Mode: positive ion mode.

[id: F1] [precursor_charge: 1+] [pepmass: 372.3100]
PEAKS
55.055  7 = C4H7+
57.071  24 = C4H9+
67.055  10 = C5H7+
69.071  7 = C5H9+
71.086  7 = C5H11+
73.029  19 = C3H5O2+
79.055  6 = C6H7+
81.070  29 = C6H9+
82.074  6
89.060  8
93.070  9 = C7H9+
95.086  16 = C7H11+
97.102  9 = C7H13+
107.086  5 = C8H11+
109.101  5 = C8H13+
121.101  4 = C9H13+
133.086  7
135.117  6 = C10H15+
145.101  4
149.132  5 = C11H17+
184.074  5
231.861  4
235.122  4
283.264  100 = C18H35O2+ (C3H7NO2 lost)
327.205  7
344.174  23
356.213  46
357.217  7
Assignment: Best ion formula, uncertain: C21H42NO4+. Retention time: 579 s.

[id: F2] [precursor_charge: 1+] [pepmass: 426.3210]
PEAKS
57.071  72 = C4H9+
69.071  60 = C5H9+
138.127  79 = C9H16N+
184.134  100 = C10H18NO2+
274.181  55
408.384  98
Assignment: Best ion formula, uncertain: C24H44NO5+. This scan alone may not settle the call. Retention time: 580 s.
Possible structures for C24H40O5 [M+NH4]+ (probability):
- Muricholic acid, CC(CCC(=O)O)C1CCC2C3C(O)C(O)C4CC(O)CCC4(C)C3CCC12C: 0.21
- not listed: 0.79

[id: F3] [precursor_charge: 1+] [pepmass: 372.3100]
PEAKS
55.055  6 = C4H7+
57.071  10 = C4H9+
67.055  9 = C5H7+
69.071  9 = C5H9+
71.086  7 = C5H11+
73.029  23 = C3H5O2+
79.055  7 = C6H7+
81.070  29 = C6H9+
83.086  7 = C6H11+
85.102  4 = C6H13+
88.076  5 = C4H10NO+
89.060  17
93.071  7 = C7H9+
95.086  23 = C7H11+
107.086  5 = C8H11+
109.102  5 = C8H13+
135.117  6 = C10H15+
235.124  5
283.263  100 = C18H35O2+ (C3H7NO2 lost)
335.670  4
344.175  33
356.211  55
Assignment: Best ion formula, uncertain: C21H42NO4+. Retention time: 580 s.

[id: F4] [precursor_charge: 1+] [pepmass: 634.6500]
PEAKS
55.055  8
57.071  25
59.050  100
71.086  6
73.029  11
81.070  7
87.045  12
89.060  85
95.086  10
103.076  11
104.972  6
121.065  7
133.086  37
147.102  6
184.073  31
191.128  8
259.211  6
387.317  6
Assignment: Low-mass fragments fit 95.086 C7H11+, 89.060 C4H9O2+, 87.045 C4H7O2+, 81.070 C6H9+, 73.029 C3H5O2+, 71.086 C5H11+, 59.050 C3H7O+, 57.071 C4H9+, 55.055 C4H7+. Often a marker: 89.060 (polyethylene glycol unit); isomers are possible. Retention time: 581 s.

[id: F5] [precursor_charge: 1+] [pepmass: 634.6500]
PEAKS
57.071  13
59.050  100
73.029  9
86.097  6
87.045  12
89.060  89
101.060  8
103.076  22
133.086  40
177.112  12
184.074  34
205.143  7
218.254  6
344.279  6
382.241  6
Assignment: Low-mass fragments fit 89.060 C4H9O2+, 87.045 C4H7O2+, 86.097 C5H12N+, 73.029 C3H5O2+, 59.050 C3H7O+, 57.071 C4H9+. Often a marker: 89.060 (polyethylene glycol unit); isomers are possible. Retention time: 577 s.

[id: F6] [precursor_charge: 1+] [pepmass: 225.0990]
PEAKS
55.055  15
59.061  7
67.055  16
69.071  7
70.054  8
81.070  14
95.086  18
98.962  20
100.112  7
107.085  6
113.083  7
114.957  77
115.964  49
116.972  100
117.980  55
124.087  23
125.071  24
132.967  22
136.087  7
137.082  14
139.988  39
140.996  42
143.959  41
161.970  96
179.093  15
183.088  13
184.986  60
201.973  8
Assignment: Likely inorganic or metal-containing ion. This scan alone may not settle the call. Retention time: 580 s.

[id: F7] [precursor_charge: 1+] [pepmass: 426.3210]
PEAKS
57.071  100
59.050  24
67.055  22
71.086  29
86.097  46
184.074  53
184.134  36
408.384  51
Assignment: Low-mass fragments fit 86.097 C5H12N+, 71.086 C5H11+, 67.055 C5H7+, 59.050 C3H7O+, 57.071 C4H9+. Retention time: 578 s.

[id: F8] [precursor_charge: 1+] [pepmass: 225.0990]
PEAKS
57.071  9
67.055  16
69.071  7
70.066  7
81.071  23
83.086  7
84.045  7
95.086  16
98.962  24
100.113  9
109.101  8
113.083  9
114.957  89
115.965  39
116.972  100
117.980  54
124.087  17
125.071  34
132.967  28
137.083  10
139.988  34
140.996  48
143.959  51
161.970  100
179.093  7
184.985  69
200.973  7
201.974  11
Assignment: Likely inorganic or metal-containing ion. This scan alone may not settle the call. Retention time: 579 s.

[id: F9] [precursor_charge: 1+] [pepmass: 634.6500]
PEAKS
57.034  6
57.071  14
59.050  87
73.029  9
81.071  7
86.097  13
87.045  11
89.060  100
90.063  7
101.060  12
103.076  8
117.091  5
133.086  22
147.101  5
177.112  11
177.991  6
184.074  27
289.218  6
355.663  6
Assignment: Low-mass fragments fit 89.060 C4H9O2+, 87.045 C4H7O2+, 86.097 C5H12N+, 81.071 C6H9+, 73.029 C3H5O2+, 59.050 C3H7O+, 57.071 C4H9+, 57.034 C3H5O+. Often a marker: 89.060 (polyethylene glycol unit); isomers are possible. Retention time: 580 s.

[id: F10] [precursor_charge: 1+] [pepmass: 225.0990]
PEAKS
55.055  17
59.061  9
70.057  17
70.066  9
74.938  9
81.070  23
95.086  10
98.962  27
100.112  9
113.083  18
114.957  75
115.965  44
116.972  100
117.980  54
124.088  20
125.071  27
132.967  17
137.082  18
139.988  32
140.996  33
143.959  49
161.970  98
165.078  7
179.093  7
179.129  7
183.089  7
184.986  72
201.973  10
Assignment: Likely inorganic or metal-containing ion. This scan alone may not settle the call. Retention time: 577 s.

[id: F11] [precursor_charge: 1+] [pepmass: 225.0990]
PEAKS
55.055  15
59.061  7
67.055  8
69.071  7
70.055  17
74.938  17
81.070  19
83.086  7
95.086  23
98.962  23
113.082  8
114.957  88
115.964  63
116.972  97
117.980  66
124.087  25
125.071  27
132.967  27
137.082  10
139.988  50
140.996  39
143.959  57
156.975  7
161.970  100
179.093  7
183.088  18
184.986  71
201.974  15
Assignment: Likely inorganic or metal-containing ion. This scan alone may not settle the call. Retention time: 576 s.

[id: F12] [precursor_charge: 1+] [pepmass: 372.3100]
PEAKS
54.985  4
55.055  6 = C4H7+
57.071  20 = C4H9+
67.055  6 = C5H7+
69.071  7 = C5H9+
71.086  6 = C5H11+
73.029  17 = C3H5O2+
81.070  9 = C6H9+
83.086  5 = C6H11+
89.060  9
95.085  4 = C7H11+
97.101  5 = C7H13+
100.005  4
100.964  4
133.086  6
225.108  4
260.220  4
283.263  100 = C18H35O2+ (C3H7NO2 lost)
327.203  6
332.150  4
344.177  28
356.212  61
363.941  4
Assignment: Best ion formula, uncertain: C21H42NO4+. This scan alone may not settle the call. Retention time: 576 s.

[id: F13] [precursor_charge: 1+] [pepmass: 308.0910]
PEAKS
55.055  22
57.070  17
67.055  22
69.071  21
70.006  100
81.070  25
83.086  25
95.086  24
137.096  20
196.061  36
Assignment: Best ion formula, uncertain: C18H14NO4+. This scan alone may not settle the call. Retention time: 575 s.

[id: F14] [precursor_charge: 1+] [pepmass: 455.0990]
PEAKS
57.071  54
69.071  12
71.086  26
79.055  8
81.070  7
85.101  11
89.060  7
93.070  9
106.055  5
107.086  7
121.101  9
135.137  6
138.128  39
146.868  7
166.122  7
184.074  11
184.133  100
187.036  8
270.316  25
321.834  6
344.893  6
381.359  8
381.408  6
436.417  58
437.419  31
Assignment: Low-mass fragments fit 121.101 C9H13+, 107.086 C8H11+, 93.070 C7H9+, 89.060 C4H9O2+, 85.101 C6H13+, 81.070 C6H9+, 79.055 C6H7+, 71.086 C5H11+, 69.071 C5H9+, 57.071 C4H9+. Retention time: 576 s.

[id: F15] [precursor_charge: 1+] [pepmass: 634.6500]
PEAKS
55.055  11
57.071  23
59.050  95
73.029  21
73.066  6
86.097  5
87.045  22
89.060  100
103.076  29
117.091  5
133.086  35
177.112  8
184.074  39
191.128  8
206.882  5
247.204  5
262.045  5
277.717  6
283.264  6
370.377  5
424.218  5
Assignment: Low-mass fragments fit 89.060 C4H9O2+, 87.045 C4H7O2+, 73.029 C3H5O2+, 59.050 C3H7O+, 57.071 C4H9+, 55.055 C4H7+. Often a marker: 89.060 (polyethylene glycol unit); isomers are possible. Retention time: 578 s.

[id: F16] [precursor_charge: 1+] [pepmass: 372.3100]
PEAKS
55.055  3
57.071  16 = C4H9+
64.993  3
67.055  4
69.070  7 = C5H9+
71.086  5 = C5H11+
73.029  17 = C3H5O2+
81.070  15 = C6H9+
85.102  5 = C6H13+
89.060  8
95.086  8 = C7H11+
106.086  4
133.086  6
161.854  4
184.073  4
283.263  100 = C18H35O2+ (C3H7NO2 lost)
344.177  24
356.212  58
357.223  4
Assignment: Best ion formula, uncertain: C21H42NO4+. This scan alone may not settle the call. Retention time: 577 s.

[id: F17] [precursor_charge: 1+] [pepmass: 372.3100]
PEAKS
57.030  4
57.071  18 = C4H9+
67.055  13 = C5H7+
68.058  4
69.071  5 = C5H9+
71.086  5 = C5H11+
73.029  24 = C3H5O2+
81.070  29 = C6H9+
82.073  5
83.086  7 = C6H11+
85.102  3
89.060  12
93.071  7 = C7H9+
94.074  4
95.086  12 = C7H11+
95.128  3
96.089  4
103.915  3
107.085  6 = C8H11+
109.102  6 = C8H13+
119.086  3
133.087  3
239.958  3
283.263  100 = C18H35O2+ (C3H7NO2 lost)
344.175  22
356.213  45
362.819  4
Assignment: Best ion formula, uncertain: C21H42NO4+. Retention time: 578 s.

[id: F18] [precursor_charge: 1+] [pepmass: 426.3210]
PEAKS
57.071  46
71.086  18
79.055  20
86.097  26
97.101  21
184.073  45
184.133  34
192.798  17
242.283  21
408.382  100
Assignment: Low-mass fragments fit 97.101 C7H13+, 86.097 C5H12N+, 79.055 C6H7+, 71.086 C5H11+, 57.071 C4H9+. Retention time: 575 s.

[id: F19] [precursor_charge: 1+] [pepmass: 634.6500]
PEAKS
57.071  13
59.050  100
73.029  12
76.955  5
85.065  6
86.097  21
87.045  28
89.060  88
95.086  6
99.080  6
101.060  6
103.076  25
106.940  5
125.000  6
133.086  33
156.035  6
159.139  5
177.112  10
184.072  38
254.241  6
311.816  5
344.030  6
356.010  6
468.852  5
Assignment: Low-mass fragments fit 95.086 C7H11+, 89.060 C4H9O2+, 87.045 C4H7O2+, 86.097 C5H12N+, 73.029 C3H5O2+, 59.050 C3H7O+, 57.071 C4H9+. Often a marker: 89.060 (polyethylene glycol unit); isomers are possible. Retention time: 576 s.

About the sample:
Species: Papio
Instrument: Q Exactive
Preparation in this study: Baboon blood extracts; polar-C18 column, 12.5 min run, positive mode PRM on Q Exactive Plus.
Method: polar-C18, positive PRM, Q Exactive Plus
Material: blood
Data set: Massive UTEP BB Pos PRM 04192019
